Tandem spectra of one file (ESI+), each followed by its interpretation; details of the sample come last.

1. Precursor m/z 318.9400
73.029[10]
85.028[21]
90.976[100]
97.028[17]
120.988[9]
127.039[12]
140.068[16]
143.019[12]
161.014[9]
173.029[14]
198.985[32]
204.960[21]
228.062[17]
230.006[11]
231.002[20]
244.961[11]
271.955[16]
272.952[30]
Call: Small ions: 85.028 C4H5O2+, 73.029 C3H5O2+. It comes off at 0.2 min.

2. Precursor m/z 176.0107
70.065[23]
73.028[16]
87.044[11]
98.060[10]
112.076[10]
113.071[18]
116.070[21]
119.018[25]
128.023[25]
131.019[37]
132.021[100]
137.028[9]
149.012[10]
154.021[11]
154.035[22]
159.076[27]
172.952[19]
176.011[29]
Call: Precursor loses CO2 to 132.021. Small ions: 87.044 C4H7O2+, 73.028 C3H5O2+. It comes off at 0.3 min.

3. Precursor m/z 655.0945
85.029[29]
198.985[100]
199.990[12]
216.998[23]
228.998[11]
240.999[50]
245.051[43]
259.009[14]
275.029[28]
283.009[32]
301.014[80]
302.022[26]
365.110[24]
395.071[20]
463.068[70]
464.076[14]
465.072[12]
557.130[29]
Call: Small ions: 85.029 C4H5O2+. It comes off at 0.3 min.

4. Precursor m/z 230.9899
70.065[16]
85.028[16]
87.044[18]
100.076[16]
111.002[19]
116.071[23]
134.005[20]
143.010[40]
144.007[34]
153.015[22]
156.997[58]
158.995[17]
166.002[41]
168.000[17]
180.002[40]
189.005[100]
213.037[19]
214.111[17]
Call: No annotation. It comes off at 0.3 min.

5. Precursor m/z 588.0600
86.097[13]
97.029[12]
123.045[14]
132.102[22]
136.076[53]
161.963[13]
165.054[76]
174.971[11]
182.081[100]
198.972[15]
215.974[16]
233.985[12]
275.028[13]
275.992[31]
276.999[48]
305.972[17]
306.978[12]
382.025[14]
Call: Small ions: 123.045 C7H7O2+, 97.029 C5H5O2+, 86.097 C5H12N+. It comes off at 0.3 min.

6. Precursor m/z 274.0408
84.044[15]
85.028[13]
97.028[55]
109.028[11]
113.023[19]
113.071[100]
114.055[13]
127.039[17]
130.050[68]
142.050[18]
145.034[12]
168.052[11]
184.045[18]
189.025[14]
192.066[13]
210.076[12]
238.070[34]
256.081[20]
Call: Unknown. It comes off at 0.3 min.

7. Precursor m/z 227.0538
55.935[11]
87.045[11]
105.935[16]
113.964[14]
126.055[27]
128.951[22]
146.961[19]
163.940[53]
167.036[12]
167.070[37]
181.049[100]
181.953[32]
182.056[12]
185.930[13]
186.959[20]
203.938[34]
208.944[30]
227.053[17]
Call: Ion C10H11O6+, likely [M+H]+ of C10H10O6; structure open. Some main peaks are unassigned, so the spectrum may be mixed. It comes off at 0.5 min.

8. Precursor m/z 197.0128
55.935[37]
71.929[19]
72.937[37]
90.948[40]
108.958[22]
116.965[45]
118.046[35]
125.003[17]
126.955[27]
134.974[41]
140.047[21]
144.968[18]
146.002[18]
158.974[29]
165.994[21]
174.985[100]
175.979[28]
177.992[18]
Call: Reads as inorganic or metal-containing ion. It comes off at 0.9 min.

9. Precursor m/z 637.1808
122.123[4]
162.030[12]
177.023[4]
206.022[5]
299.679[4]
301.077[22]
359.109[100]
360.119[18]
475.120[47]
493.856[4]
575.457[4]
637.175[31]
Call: Ranked ion formulas (unconfirmed): C29H33O16+ (76% of fragment height). It comes off at 1.9 min.

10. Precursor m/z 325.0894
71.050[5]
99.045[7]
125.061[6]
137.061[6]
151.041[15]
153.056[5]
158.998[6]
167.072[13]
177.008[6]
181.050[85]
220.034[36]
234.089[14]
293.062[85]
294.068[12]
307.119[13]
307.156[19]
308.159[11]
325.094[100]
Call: Precursor loses CH4O to 293.062. Small ions: 137.061 C8H9O2+, 125.061 C7H9O2+, 99.045 C5H7O2+. It comes off at 2.0 min.

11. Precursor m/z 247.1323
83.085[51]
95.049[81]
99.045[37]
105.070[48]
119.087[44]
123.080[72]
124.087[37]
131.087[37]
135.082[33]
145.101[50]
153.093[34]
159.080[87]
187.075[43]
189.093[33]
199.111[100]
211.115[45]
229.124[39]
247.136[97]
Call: Ranked ion formulas (unconfirmed): C15H19O3+ (60% of fragment height). If C15H19O3+: assigned ions: 229.124 C15H17O2+, 199.111 C14H15O+, 187.075 C12H11O2+, 159.080 C11H11O+, 145.101 C11H13+, 123.080 C8H11O+, 105.070 C8H9+, 99.045 C5H7O2+, 95.049 C6H7O+, 83.085 C6H11+. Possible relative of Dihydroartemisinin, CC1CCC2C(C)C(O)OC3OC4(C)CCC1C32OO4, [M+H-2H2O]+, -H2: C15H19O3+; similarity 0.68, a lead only. It comes off at 2.0 min.

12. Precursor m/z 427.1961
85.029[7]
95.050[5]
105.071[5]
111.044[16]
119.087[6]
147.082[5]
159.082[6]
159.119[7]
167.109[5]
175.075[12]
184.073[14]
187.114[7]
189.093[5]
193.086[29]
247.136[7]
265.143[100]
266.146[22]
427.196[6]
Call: Probably not a sample metabolite as such: calcium adduct ion, CaC18H33N3O6+. It comes off at 2.0 min.

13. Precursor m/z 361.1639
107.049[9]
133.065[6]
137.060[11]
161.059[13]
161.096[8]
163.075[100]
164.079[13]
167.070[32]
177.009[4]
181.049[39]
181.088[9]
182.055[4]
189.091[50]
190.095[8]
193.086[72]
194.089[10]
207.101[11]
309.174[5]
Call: Composition C20H25O6+; not identified further. This scan alone may not settle the call. It comes off at 2.2 min.
Annotated peaks: 107.049 C7H7O+; 133.065 C9H9O+; 137.060 C8H9O2+; 161.059 C10H9O2+; 161.096 C11H13O+; 163.075 C10H11O2+; 167.070 C9H11O3+; 181.049 C9H9O4+; 189.091 C12H13O2+; 193.086 C11H13O3+; 207.101 C12H15O3+

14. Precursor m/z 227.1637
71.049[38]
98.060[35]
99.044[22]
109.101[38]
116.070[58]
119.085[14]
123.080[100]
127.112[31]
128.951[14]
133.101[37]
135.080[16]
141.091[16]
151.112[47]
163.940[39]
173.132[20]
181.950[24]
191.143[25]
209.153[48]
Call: Ion C13H23O3+, likely [M+H]+ of C13H22O3; structure open. It comes off at 2.2 min.
Annotated peaks: 71.049 C4H7O+; 99.044 C5H7O2+; 109.101 C8H13+; 119.085 C9H11+; 123.080 C8H11O+; 127.112 C8H15O+; 133.101 C10H13+ (loss of C3H10O3); 141.091 C8H13O2+ (loss of C5H10O); 151.112 C10H15O+ (loss of C3H8O2); 173.132 C13H17+ (loss of 3 H2O); 191.143 C13H19O+ (loss of 2 H2O); 209.153 C13H21O2+ (loss of H2O)

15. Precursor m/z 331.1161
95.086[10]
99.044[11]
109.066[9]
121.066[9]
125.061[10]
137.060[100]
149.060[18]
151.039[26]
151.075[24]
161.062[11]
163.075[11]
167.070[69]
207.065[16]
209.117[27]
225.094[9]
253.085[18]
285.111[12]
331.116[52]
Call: Ion C18H19O6+, likely [M+H]+ of C18H18O6; structure open. It comes off at 2.4 min.
Chance of each structure for C18H18O6 [M+H]+: 3,4-bis(4-hydroxy-3-methoxyphenyl)oxolan-2-one, COc1cc(C2COC(=O)C2c2ccc(O)c(OC)c2)ccc1O (0.21); COc1cc(O)cc(C2Oc3c(OC)cc(C=O)cc3C2CO)c1 (0.04); not listed (0.75)
Annotated peaks: 95.086 C7H11+; 99.044 C5H7O2+; 109.066 C7H9O+; 125.061 C7H9O2+; 137.060 C8H9O2+; 149.060 C9H9O2+; 151.039 C8H7O3+; 151.075 C9H11O2+; 163.075 C10H11O2+; 167.070 C9H11O3+; 207.065 C11H11O4+; 253.085 C16H13O3+ (loss of C2H6O3); 285.111 C17H17O4+ (loss of CH2O2); 331.116 C18H19O6+ precursor

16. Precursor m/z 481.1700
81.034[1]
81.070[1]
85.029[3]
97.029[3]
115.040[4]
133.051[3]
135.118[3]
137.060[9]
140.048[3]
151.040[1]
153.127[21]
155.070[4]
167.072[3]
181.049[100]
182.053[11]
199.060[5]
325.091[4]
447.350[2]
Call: Tentative composition C23H29O11+. Another ion of the same compound would help confirm this. It comes off at 2.5 min.
Annotated peaks: 137.060 C8H9O2+; 153.127 C10H17O+; 155.070 C8H11O3+; 181.049 C9H9O4+; 199.060 C9H11O5+; 325.091 C15H17O8+

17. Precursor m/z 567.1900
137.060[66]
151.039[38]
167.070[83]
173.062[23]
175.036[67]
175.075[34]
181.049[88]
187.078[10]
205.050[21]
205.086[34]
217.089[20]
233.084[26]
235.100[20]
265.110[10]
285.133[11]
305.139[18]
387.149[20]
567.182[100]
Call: Not annotated. It comes off at 2.5 min.

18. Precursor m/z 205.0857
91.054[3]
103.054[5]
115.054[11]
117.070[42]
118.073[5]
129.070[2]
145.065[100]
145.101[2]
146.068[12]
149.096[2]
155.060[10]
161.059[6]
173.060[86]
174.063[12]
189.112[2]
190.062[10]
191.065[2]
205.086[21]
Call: Ion C12H13O3+, likely [M+H]+ of C12H12O3; structure open. It comes off at 2.6 min.
Annotated peaks: 103.054 C8H7+; 115.054 C9H7+ (loss of C3H6O3); 117.070 C9H9+ (loss of C3H4O3); 145.065 C10H9O+ (loss of C2H4O2); 161.059 C10H9O2+ (loss of C2H4O); 173.060 C11H9O2+ (loss of CH4O); 205.086 C12H13O3+ precursor

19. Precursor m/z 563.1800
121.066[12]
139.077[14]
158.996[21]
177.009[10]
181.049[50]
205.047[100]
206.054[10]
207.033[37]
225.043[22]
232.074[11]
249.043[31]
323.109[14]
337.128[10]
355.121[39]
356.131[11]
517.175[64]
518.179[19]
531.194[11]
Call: Precursor loses CH2O2 to 517.175. It comes off at 2.8 min.

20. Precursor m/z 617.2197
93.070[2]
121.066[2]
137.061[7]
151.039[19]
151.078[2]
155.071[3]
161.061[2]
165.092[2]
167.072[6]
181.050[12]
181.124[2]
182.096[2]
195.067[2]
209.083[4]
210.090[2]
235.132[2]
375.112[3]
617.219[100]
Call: Tentatively COc1cc(C(=O)OCC2OC(OC3CC4(C)COC(C)(C3)C4(O)C=CC(C)=CC(=O)O)C(O)C(O)C2O)ccc1O or a related isomer (C29H38O13, [M+Na]+). Another ion of the same compound would help confirm this. It comes off at 2.9 min.
Annotated peaks: 93.070 C7H9+; 121.066 C8H9O+; 151.039 C8H7O3+; 155.071 C8H11O3+; 161.061 C10H9O2+; 181.050 C9H9O4+; 375.112 C12H23O13+; 617.219 C29H38NaO13+ precursor

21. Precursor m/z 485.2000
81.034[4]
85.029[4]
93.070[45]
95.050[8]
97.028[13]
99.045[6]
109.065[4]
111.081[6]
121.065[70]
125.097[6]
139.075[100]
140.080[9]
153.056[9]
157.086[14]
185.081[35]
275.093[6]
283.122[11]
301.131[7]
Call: Small ions: 111.081 C7H11O+, 99.045 C5H7O2+, 95.050 C6H7O+, 93.070 C7H9+. It comes off at 3.0 min.

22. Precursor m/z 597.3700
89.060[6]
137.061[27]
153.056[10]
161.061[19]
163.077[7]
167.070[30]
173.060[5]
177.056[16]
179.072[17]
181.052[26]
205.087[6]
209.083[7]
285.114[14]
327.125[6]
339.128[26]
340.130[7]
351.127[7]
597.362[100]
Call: Small ions: 89.060 C4H9O2+. Commonly read as 89.060 (polyethylene glycol unit), though other structures fit. It comes off at 3.1 min.

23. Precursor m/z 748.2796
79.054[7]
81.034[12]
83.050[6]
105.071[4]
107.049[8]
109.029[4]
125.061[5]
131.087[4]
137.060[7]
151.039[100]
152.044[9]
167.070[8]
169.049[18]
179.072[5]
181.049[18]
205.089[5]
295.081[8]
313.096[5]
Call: Small ions: 83.050 C5H7O+, 79.054 C6H7+. It comes off at 3.2 min.

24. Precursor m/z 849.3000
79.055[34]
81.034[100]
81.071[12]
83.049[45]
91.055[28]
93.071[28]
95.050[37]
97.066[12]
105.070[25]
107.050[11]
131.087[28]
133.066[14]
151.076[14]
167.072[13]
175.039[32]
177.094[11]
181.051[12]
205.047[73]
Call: Small ions: 107.050 C7H7O+, 105.070 C8H9+, 97.066 C6H9O+, 95.050 C6H7O+, 93.071 C7H9+, 91.055 C7H7+, 81.071 C6H9+, 79.055 C6H7+. Commonly read as 91.055 (benzyl or tropylium), though other structures fit. It comes off at 3.2 min.

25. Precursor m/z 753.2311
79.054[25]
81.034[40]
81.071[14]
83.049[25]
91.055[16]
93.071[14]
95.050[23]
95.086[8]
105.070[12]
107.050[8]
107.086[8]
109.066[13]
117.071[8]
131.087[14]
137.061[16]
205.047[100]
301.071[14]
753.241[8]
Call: Small ions: 117.071 C9H9+, 109.066 C7H9O+, 107.086 C8H11+, 107.050 C7H7O+, 105.070 C8H9+, 95.086 C7H11+, 95.050 C6H7O+, 93.071 C7H9+, 91.055 C7H7+, 81.071 C6H9+, 79.054 C6H7+. Commonly read as 91.055 (benzyl or tropylium), though other structures fit. It comes off at 3.2 min.

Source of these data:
Organism: Homo sapiens
Acquired on: Q Exactive
Study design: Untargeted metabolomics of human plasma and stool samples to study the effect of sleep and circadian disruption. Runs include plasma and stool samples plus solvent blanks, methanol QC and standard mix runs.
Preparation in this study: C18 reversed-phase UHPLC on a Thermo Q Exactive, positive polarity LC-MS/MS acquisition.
Method: C18 RP-UHPLC, positive mode, Q Exactive
Material: feces
Title: ONR HumanStudy
Keywords: Sleep
